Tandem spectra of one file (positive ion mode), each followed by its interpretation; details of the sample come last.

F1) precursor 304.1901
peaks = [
    (304.190, 999, "precursor"),
    (83.086, 561, "C6H11+"),
    (81.071, 186, "C6H9+"),
    (95.086, 154, "C7H11+"),
    (57.071, 134, "C4H9+"),
    (113.061, 68, "C6H9O2+"),
    (263.906, 66),
    (69.071, 66, "C5H9+"),
    (138.056, 66),
    (109.102, 65, "C8H13+"),
    (55.055, 63, "C4H7+"),
    (91.055, 59, "C7H7+"),
    (184.076, 53),
    (135.118, 51, "C10H15+"),
    (97.102, 47, "C7H13+"),
    (226.895, 47),
    (287.205, 45),
    (84.090, 44),
    (121.102, 43, "C9H13+"),
    (259.207, 42),
    (147.118, 42),
    (287.170, 39)
]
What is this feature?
Best ion formula, uncertain: C18H26NO3+. (p = 0.78). RT = 4.9 min

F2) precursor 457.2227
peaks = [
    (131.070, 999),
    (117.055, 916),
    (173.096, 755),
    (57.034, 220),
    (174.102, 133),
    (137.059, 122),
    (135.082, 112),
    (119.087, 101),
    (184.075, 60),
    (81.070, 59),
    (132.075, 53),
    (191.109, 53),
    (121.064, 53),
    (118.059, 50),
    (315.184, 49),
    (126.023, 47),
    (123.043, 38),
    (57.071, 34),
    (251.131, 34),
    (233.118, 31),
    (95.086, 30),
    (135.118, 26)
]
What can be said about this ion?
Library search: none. Formula: undetermined. Low-mass fragments fit 119.087 C9H11+, 117.055 C5H9O3+, 81.070 C6H9+, 57.034 C3H5O+. RT = 4.7 min

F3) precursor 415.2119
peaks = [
    (135.081, 999, "C9H11O+"),
    (173.096, 723, "C12H13O+"),
    (209.117, 575, "C12H17O3+"),
    (174.100, 128),
    (136.084, 120),
    (210.124, 84),
    (107.049, 58, "C7H7O+"),
    (126.023, 39),
    (85.029, 32),
    (191.109, 30),
    (173.075, 29),
    (145.067, 27),
    (375.859, 24),
    (347.862, 23)
]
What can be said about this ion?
C24H31O6+; most likely C24H30O6 as [M+H]+. No structure assigned. Class: Benzene and substituted derivatives. (p = 0.85). RT = 4.2 min.
Candidates for C24H30O6 [M+H]+, with the chance of each: C#CCOCC(O)COc1ccc(C(C)(C)c2ccc(OCC(O)CO)cc2)cc1, p=44% | other, p=56%

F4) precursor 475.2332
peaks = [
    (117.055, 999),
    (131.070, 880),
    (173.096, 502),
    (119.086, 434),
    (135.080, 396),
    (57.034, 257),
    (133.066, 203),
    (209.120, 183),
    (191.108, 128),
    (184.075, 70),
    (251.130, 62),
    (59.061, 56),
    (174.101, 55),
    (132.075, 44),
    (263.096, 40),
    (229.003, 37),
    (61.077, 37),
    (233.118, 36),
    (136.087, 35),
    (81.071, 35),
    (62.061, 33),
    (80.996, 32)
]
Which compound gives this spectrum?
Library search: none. Formula: undetermined. Low-mass fragments fit 119.086 C9H11+, 117.055 C5H9O3+, 59.061 C2H7N2+, 57.034 C3H5O+. RT = 4.7 min

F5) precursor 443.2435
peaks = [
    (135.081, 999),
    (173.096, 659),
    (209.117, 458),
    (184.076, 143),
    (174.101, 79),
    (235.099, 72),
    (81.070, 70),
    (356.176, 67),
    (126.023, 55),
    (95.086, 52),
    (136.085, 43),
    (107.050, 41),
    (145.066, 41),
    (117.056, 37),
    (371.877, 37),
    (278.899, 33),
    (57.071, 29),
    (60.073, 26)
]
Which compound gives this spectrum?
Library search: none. Tentative formulas, best first: C27H31N4O2+ 0.29. Low-mass fragments fit 95.086 C7H11+, 81.070 C6H9+. RT = 4.7 min

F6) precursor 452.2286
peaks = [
    (209.117, 999, "C12H17O3+"),
    (135.080, 630, "C9H11O+"),
    (133.049, 466, "C5H9O4+"),
    (210.125, 170),
    (267.127, 110),
    (136.085, 53),
    (413.272, 41),
    (218.866, 33),
    (81.071, 30),
    (173.097, 29),
    (97.873, 27),
    (77.024, 27),
    (161.135, 27),
    (131.033, 27),
    (89.061, 26),
    (118.053, 26)
]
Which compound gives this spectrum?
Best ion formula, uncertain: C23H34NO8+. (p = 0.69). RT = 4.0 min

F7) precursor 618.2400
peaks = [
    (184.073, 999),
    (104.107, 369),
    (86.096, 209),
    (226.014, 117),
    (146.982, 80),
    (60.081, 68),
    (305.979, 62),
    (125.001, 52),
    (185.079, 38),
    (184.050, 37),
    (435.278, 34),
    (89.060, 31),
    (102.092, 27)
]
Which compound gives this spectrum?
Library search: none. Formula: undetermined. Low-mass fragments fit 104.107 C5H14NO+, 86.096 C5H12N+, 60.081 C3H10N+. RT = 5.2 min

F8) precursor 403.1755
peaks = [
    (235.096, 999, "C13H15O4+"),
    (173.096, 339, "C12H13O+"),
    (236.099, 179),
    (145.103, 83),
    (145.067, 58),
    (135.082, 56),
    (235.075, 44),
    (126.023, 39),
    (155.087, 29),
    (174.101, 27),
    (117.071, 26),
    (162.023, 26)
]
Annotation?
Best ion formula, uncertain: C22H27O7+. (p = 0.89). RT = 4.1 min

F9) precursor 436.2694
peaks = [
    (209.117, 999, "C12H17O3+"),
    (135.081, 392, "C9H11O+"),
    (210.121, 164),
    (136.086, 42),
    (140.082, 36),
    (251.168, 23)
]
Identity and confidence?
Likely CC(C)OCC(O)COc1ccc(C(C)(C)c2ccc(OCC(O)CO)cc2)cc1 (C24H34O6, [M+NH4]+). Class: Benzene and substituted derivatives. (p = 0.77). RT = 4.4 min.
Candidates for C24H34O6 [M+NH4]+, with the chance of each: CC(C)OCC(O)COc1ccc(C(C)(C)c2ccc(OCC(O)CO)cc2)cc1, p=77% | other, p=23%

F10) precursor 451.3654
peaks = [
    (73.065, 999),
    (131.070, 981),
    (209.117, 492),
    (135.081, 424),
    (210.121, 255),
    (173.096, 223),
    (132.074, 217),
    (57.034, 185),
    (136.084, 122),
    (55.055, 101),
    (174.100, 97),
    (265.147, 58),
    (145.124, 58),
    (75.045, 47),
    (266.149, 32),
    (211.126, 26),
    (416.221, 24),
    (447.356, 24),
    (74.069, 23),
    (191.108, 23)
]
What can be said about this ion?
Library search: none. Tentative formulas, best first: C24H51O7+ 0.13. Low-mass fragments fit 57.034 C3H5O+, 55.055 C4H7+. RT = 4.1 min

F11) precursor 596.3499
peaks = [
    (184.073, 999, "C5H15NO4P+"),
    (104.107, 279, "C5H14NO+"),
    (86.096, 175, "C5H12N+"),
    (185.076, 61),
    (125.000, 58, "C2H6O4P+"),
    (60.082, 46, "C3H10N+"),
    (141.020, 40),
    (567.234, 34),
    (184.050, 34),
    (337.279, 34),
    (297.125, 30)
]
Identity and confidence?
Probably PC 20:1;O2, C28H54NO10P, as [M+H]+. (p = 0.75). RT = 5.2 min

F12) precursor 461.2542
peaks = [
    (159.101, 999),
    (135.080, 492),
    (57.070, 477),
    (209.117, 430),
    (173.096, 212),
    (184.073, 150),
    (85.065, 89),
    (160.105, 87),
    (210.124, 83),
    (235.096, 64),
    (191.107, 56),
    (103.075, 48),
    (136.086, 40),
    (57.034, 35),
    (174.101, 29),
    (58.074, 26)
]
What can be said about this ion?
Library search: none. Tentative formulas, best first: C27H33N4O3+ 0.14. Low-mass fragments fit 57.070 C4H9+. RT = 4.7 min

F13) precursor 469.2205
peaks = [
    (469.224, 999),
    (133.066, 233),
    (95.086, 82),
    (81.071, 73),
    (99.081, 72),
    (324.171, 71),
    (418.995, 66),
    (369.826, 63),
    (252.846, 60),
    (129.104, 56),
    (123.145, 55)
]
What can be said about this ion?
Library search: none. Formula: undetermined. Low-mass fragments fit 99.081 C6H11O+, 95.086 C7H11+, 81.071 C6H9+. RT = 4.5 min

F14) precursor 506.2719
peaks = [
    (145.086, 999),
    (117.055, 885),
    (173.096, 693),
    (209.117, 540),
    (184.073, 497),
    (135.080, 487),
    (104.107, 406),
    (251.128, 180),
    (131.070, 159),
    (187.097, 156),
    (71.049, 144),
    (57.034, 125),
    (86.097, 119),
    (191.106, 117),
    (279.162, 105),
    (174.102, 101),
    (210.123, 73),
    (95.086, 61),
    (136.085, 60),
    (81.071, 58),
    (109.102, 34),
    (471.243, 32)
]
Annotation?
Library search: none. Formula: undetermined. Low-mass fragments fit 117.055 C5H9O3+, 104.107 C5H14NO+, 95.086 C7H11+, 86.097 C5H12N+, 81.071 C6H9+, 57.034 C3H5O+. RT = 4.9 min

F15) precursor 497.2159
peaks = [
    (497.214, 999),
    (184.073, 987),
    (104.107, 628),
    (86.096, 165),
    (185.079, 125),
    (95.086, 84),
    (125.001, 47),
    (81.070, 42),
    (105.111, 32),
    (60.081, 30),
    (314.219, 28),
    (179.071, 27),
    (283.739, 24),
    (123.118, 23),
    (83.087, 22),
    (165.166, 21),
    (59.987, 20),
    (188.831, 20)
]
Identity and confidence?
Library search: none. Formula: undetermined. Low-mass fragments fit 104.107 C5H14NO+, 95.086 C7H11+, 86.096 C5H12N+. RT = 4.7 min

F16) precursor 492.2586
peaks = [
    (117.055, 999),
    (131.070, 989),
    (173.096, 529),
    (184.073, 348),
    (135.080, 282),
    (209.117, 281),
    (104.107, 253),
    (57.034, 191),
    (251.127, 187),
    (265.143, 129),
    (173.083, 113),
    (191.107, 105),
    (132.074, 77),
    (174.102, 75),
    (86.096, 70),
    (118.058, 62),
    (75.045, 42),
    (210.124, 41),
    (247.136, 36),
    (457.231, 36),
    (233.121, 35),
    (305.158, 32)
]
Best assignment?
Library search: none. Tentative formulas, best first: C26H38NO8+ 0.47. Low-mass fragments fit 117.055 C5H9O3+, 104.107 C5H14NO+, 86.096 C5H12N+, 57.034 C3H5O+. RT = 4.7 min

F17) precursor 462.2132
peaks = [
    (235.101, 999),
    (173.099, 215),
    (236.104, 186),
    (117.056, 148),
    (159.104, 121),
    (235.075, 76, "C16H11O2+"),
    (135.083, 60),
    (57.071, 48, "C4H9+"),
    (235.063, 39),
    (174.103, 37),
    (145.067, 33),
    (145.104, 28),
    (191.110, 28),
    (57.035, 27),
    (209.120, 22)
]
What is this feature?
Best ion formula, uncertain: C24H32NO8+. (p = 0.56). RT = 4.7 min

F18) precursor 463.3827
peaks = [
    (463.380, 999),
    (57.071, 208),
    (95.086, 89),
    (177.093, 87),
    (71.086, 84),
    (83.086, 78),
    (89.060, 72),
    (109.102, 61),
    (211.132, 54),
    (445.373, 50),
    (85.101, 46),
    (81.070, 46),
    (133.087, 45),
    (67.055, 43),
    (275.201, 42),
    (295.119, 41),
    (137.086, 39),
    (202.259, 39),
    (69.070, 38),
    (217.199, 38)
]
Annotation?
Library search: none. Formula: undetermined. Neutral losses: H2O to 445.373. Low-mass fragments fit 109.102 C8H13+, 95.086 C7H11+, 89.060 C4H9O2+, 85.101 C6H13+, 83.086 C6H11+, 81.070 C6H9+, 71.086 C5H11+, 69.070 C5H9+, 67.055 C5H7+, 57.071 C4H9+. RT = 5.7 min

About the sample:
Organism: Homo sapiens
Instrument: Q Exactive
Preparation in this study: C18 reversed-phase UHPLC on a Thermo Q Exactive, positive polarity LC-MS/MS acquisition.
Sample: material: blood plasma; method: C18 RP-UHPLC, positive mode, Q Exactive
Dataset: ONR HumanStudy
Tags: Sleep
